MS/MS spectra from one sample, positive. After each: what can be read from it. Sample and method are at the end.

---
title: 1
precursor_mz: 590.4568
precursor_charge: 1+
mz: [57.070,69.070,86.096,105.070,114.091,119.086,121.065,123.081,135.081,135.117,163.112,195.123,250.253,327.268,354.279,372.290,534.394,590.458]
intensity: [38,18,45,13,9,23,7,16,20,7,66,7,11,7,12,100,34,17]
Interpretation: Ion formula probably C39H60NO3+. (p = 0.51). tR 301 s.
Peak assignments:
590.458 C39H60NO3+ (precursor)
534.394 C35H52NO3+ (C4H8 lost)
372.290 C24H38NO2+
354.279 C24H36NO+
327.268 C23H35O+
250.253 C17H32N+
163.112 C11H15O+
135.117 C10H15+
135.081 C9H11O+
123.081 C8H11O+
121.065 C8H9O+
119.086 C9H11+
114.091 C6H12NO+
105.070 C8H9+
86.096 C5H12N+
69.070 C5H9+
57.070 C4H9+

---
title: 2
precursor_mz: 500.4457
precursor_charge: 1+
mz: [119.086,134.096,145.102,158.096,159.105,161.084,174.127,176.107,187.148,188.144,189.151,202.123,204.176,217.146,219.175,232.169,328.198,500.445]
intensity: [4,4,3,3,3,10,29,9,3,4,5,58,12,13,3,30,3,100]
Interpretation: Tentative formulas, best first: C33H58NO2+ (75% of fragment height). Top candidate: [M+H]+ of C33H57NO2. Under C33H58NO2+: fragments: 232.169 C15H22NO+, 219.175 C15H23O+, 204.176 C14H22N+, 202.123 C13H16NO+, 188.144 C13H18N+, 187.148 C14H19+, 176.107 C11H14NO+, 174.127 C12H16N+, 158.096 C11H12N+, 145.102 C11H13+, 134.096 C9H12N+, 119.086 C9H11+. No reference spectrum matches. tR 304 s.

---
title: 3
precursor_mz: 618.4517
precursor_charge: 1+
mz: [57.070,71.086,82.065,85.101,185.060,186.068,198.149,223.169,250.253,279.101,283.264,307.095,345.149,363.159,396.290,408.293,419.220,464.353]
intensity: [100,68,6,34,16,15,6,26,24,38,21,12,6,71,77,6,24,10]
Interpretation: Ion formula probably C40H60NO4+. (p = 0.62). tR 293 s.
Peak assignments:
464.353 C31H46NO2+ (C9H14O2 lost)
396.290 C26H38NO2+
363.159 C23H23O4+
283.264 C18H35O2+
279.101 C18H15O3+
250.253 C17H32N+
223.169 C14H23O2+
198.149 C11H20NO2+
186.068 C12H10O2+•
185.060 C12H9O2+
85.101 C6H13+
82.065 C5H8N+
71.086 C5H11+
57.070 C4H9+

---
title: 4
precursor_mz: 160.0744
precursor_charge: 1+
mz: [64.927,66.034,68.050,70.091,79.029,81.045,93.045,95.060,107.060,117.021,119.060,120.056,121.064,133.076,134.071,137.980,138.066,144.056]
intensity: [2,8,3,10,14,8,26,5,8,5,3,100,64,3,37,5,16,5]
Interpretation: Small ions: 144.056 C8H6N3+, 120.056 C6H6N3+, 93.045 C5H5N2+, 66.034 C4H4N+. No confident formula. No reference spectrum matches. tR 298 s.

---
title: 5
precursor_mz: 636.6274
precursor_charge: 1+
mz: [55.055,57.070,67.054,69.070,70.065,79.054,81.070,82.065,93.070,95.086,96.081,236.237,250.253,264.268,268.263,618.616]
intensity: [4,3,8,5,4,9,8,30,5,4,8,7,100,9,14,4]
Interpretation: Likely formula C41H81NO3 ([M+H]+, ion C41H82NO3+). (p = 0.88). tR 304 s.
Peak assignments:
268.263 C17H34NO+
264.268 C18H34N+
250.253 C17H32N+
236.237 C16H30N+
96.081 C6H10N+
95.086 C7H11+
93.070 C7H9+
82.065 C5H8N+
81.070 C6H9+
79.054 C6H7+
70.065 C4H8N+
69.070 C5H9+
67.054 C5H7+
55.055 C4H7+

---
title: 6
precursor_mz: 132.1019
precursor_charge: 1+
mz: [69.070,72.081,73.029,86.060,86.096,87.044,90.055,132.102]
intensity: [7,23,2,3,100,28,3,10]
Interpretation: [M+H]+ of C6H13NO2; a weak lead is Leucine, CC(C)CC(N)C(=O)O or something close to it. Class: Carboxylic acids and derivatives. (p = 0.53). tR 296 s.
Peak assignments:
132.102 C6H14NO2+ (precursor)
87.044 C4H7O2+ (C2H7N lost)
86.096 C5H12N+ (CH2O2 lost)
72.081 C4H10N+ (C2H4O2 lost)
69.070 C5H9+ (CH5NO2 lost)
Candidates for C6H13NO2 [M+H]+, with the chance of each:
Leucine, CC(C)CC(N)C(=O)O 0.26
Isoleucine, CCC(C)C(N)C(=O)O 0.09
not listed 0.65

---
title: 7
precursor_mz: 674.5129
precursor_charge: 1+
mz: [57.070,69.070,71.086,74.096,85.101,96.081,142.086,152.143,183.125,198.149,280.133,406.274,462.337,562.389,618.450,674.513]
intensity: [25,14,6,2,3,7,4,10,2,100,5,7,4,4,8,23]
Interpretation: Small ions: 152.143 C10H18N+, 96.081 C6H10N+, 71.086 C5H11+, 69.070 C5H9+, 57.070 C4H9+. Tentative formulas, best first: C44H68NO4+ (97% of fragment height). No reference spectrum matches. tR 296 s.

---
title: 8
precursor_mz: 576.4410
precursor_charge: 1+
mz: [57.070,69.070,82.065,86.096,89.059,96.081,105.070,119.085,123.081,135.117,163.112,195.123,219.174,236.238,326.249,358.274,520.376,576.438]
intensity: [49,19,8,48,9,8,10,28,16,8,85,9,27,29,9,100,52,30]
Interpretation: Small ions: 163.112 C11H15O+, 135.117 C10H15+, 123.081 C8H11O+, 119.085 C9H11+, 105.070 C8H9+, 96.081 C6H10N+, 89.059 C4H9O2+, 86.096 C5H12N+, 82.065 C5H8N+, 69.070 C5H9+, 57.070 C4H9+. No confident formula. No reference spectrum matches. tR 300 s.

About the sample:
MS platform: Q Exactive
Run type: blank
Method: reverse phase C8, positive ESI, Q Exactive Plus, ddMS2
Study: Mice GIMap Large-Intestine Positive
MassIVE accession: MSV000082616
